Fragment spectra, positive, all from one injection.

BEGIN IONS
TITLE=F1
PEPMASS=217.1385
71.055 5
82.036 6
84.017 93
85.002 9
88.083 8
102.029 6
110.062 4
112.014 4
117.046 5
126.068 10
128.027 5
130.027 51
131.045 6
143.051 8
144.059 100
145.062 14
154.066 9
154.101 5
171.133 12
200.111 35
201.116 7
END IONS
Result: Neutral losses: NH3 to 200.111, CH2O2 to 171.133. No confident formula. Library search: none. It comes off at 79 s.

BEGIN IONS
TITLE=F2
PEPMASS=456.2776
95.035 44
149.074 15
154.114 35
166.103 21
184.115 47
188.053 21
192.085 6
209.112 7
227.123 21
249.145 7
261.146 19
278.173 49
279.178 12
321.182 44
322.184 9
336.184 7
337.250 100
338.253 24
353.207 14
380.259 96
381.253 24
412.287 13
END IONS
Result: Neutral losses: CO2 to 412.287. Low-mass fragments fit 95.035 C3H3N4+. No confident formula. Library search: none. It comes off at 53 s.

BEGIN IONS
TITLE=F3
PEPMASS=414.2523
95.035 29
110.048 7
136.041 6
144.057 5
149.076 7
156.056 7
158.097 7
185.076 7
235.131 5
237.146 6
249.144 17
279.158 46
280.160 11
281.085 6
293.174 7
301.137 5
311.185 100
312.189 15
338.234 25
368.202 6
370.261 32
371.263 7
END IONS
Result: Neutral losses: CO2 to 370.261. Low-mass fragments fit 158.097 C11H12N+, 95.035 C3H3N4+. No confident formula. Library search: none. It comes off at 78 s.

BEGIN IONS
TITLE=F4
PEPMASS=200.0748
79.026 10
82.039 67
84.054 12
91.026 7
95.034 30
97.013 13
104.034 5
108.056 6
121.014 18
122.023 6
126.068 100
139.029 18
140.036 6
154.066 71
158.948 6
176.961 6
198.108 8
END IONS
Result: No confident formula. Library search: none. It comes off at 66 s.

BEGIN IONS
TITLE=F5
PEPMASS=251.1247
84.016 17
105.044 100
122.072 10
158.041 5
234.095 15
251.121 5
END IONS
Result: Low-mass fragments fit 105.044 C6H5N2+. Tentative formulas, best first: C9H19N2O6+ (score 0.19, explains 52%). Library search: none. It comes off at 124 s.

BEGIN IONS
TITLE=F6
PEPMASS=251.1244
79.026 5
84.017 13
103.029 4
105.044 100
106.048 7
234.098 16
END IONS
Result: Neutral losses: NH3 to 234.098. Tentative formulas, best first: C9H19N2O6+ (score 0.46, explains 59%). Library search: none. It comes off at 129 s.

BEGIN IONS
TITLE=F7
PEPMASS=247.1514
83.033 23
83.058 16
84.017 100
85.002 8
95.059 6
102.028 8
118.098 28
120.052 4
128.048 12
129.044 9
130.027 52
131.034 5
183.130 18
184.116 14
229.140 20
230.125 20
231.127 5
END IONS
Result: Neutral losses: NH3 to 230.125, H2O to 229.140. Low-mass fragments fit 118.098 C4H12N3O+. No confident formula. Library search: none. It comes off at 56 s.

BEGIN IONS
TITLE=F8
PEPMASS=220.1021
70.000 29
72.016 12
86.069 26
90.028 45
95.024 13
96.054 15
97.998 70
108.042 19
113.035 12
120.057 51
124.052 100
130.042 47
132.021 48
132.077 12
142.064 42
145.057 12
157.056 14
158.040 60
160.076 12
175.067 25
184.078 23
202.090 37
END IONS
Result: No confident formula. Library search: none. It comes off at 35 s.

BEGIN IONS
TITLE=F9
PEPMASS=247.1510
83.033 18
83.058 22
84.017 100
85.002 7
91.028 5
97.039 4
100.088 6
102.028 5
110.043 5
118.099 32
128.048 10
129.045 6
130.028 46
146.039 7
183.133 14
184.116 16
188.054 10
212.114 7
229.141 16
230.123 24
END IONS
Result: Neutral losses: NH3 to 230.123, H2O to 229.141. No confident formula. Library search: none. It comes off at 53 s.

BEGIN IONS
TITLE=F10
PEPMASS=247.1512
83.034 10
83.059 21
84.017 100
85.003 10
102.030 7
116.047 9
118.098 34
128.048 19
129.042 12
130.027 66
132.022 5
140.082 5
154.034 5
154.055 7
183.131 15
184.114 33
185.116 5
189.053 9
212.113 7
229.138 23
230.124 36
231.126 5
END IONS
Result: Neutral losses: NH3 to 230.124. Low-mass fragments fit 140.082 C6H10N3O+, 118.098 C4H12N3O+. No confident formula. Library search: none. It comes off at 50 s.

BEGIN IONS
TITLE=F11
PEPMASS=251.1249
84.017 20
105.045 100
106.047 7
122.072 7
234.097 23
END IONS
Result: Neutral losses: NH3 to 234.097. Low-mass fragments fit 105.045 C6H5N2+. Tentative formulas, best first: C9H19N2O6+ (score 0.23, explains 47%); C10H23N2OS2+ (score 0.20, explains 43%). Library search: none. It comes off at 131 s.

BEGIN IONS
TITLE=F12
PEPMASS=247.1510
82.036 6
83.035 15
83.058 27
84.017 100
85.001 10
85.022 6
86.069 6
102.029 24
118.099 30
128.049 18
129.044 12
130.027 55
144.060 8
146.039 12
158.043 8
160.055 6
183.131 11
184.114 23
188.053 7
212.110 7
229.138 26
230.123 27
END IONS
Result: Neutral losses: NH3 to 230.123. No confident formula. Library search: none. It comes off at 55 s.

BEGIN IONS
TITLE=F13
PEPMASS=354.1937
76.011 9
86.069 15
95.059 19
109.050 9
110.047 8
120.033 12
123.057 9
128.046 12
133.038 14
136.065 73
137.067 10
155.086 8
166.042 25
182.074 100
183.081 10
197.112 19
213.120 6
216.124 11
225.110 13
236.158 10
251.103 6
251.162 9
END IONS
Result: Low-mass fragments fit 155.086 C12H11+. No confident formula. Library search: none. It comes off at 122 s.

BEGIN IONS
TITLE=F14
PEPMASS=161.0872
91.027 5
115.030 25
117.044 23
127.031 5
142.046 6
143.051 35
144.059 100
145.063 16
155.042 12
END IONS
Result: Reads as calcium adduct ion (CaC6H17O2+). (p = 0.61). It comes off at 82 s.

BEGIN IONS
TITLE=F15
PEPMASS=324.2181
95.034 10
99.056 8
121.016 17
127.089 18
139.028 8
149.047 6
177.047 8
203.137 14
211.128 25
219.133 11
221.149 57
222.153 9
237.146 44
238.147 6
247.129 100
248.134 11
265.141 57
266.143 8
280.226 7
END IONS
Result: Low-mass fragments fit 99.056 C4H7N2O+, 95.034 C3H3N4+. No confident formula. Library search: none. It comes off at 130 s.

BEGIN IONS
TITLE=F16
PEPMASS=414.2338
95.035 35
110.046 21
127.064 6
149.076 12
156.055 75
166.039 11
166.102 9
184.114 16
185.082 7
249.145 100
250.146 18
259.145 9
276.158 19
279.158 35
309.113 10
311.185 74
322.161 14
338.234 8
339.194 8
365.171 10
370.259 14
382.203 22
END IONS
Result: Low-mass fragments fit 156.055 C9H6N3+, 95.035 C3H3N4+. No confident formula. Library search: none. It comes off at 65 s.

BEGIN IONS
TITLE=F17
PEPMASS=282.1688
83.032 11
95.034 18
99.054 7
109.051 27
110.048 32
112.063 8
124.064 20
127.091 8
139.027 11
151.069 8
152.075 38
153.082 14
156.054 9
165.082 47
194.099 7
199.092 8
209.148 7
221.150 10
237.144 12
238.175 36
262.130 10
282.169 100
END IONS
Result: Low-mass fragments fit 95.034 C3H3N4+. No confident formula. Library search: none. It comes off at 88 s.

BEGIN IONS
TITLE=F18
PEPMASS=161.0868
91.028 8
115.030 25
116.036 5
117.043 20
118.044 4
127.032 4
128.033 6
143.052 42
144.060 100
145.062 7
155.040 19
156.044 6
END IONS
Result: Reads as calcium adduct ion (CaC6H17O2+). (p = 0.61). It comes off at 79 s.

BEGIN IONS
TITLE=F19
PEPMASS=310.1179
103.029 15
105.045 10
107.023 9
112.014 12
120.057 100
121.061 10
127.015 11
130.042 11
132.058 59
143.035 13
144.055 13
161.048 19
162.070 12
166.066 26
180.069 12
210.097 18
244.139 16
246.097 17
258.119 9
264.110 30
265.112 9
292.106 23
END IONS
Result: Neutral losses: H2O to 292.106. Low-mass fragments fit 144.055 C8H6N3+, 105.045 C6H5N2+. No confident formula. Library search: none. It comes off at 35 s.

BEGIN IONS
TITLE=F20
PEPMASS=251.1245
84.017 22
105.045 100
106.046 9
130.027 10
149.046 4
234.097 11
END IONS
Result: Neutral losses: NH3 to 234.097. Low-mass fragments fit 105.045 C6H5N2+. Tentative formulas, best first: C9H19N2O6+ (score 0.32, explains 49%). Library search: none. It comes off at 122 s.

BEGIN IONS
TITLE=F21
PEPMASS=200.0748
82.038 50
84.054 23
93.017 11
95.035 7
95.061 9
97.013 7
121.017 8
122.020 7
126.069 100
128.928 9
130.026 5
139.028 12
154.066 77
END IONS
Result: No confident formula. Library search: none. It comes off at 80 s.

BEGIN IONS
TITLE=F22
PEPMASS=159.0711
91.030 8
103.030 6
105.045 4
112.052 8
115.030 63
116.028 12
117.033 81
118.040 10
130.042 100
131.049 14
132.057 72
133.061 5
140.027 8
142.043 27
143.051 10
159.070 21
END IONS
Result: Neutral losses: NH3 to 142.043. No confident formula. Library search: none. It comes off at 49 s.

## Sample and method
Source: Lycoperdon nigrescens
Acquired on: impact HD
Material: mushroom fruiting body tissue
Setting: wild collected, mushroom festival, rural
Extract: methanol
Study: Mount Pisgah Mushrooms 2019 Samples
Tags: Mushrooms, Mount Pisgah
